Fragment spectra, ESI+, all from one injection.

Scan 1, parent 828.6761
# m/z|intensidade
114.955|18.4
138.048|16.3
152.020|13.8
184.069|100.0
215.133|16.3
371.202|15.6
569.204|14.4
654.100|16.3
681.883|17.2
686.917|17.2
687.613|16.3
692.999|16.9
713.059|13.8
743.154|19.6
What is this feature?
Tentative composition C48H95NO7P+. A better scan would help confirm this. Much of the strong signal is not assigned to this ion. Eluted at 6.9 min.

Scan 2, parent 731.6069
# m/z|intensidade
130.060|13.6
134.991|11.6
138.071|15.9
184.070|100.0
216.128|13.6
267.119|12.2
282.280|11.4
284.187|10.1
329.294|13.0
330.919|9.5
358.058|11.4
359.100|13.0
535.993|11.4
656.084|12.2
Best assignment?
Tentative composition C41H84N2O6P+. Eluted at 6.9 min.

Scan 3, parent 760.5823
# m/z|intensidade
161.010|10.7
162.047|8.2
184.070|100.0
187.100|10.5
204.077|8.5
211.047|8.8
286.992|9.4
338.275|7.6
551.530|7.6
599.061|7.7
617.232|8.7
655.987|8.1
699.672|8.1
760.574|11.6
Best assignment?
Tentative composition C42H83NO8P+. Eluted at 7.0 min.

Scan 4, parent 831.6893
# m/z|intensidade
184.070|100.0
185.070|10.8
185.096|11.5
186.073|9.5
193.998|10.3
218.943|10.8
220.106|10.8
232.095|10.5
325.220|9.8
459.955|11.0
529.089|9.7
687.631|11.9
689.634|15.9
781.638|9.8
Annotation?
Tentative composition C47H96N2O7P+. A better scan would help confirm this. Eluted at 7.0 min.

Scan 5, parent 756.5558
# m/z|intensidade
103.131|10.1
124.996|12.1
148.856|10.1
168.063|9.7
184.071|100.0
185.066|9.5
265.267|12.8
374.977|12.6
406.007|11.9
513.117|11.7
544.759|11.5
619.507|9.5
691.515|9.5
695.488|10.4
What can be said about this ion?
Probably PC 34:3, C42H78NO8P, as [M+H]+. (p = 0.74). Eluted at 7.2 min.
Fragment ions: 619.507 = C35H72O6P+

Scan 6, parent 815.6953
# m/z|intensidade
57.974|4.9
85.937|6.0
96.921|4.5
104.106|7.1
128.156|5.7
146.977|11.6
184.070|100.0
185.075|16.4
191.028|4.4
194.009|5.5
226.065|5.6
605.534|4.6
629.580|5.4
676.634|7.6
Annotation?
Tentative composition C47H96N2O6P+. Eluted at 7.4 min.

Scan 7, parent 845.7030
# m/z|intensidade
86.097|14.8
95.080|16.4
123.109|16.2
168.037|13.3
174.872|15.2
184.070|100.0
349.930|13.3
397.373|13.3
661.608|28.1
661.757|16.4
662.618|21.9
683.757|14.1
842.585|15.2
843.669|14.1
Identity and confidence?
Tentative composition C48H98N2O7P+. A better scan would help confirm this. Eluted at 7.5 min.

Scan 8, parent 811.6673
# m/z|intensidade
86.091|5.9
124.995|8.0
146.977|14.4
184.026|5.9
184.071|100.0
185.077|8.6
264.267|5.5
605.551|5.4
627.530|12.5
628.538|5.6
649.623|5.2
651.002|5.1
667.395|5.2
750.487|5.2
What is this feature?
Probably SM 42:3;O2, C47H91N2O6P, as [M+H]+. (p = 0.79). Eluted at 7.6 min.
Fragment ions: 628.538 = C37H75NO4P+ | 264.267 = C18H34N+

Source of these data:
Mass spectrometer: maXis
Study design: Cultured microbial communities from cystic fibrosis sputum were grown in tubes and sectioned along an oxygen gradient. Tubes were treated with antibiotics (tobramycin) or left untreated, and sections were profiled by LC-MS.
Run type: blank
Study: 3D WinCF Tubes
Keywords: cystic fibrosis
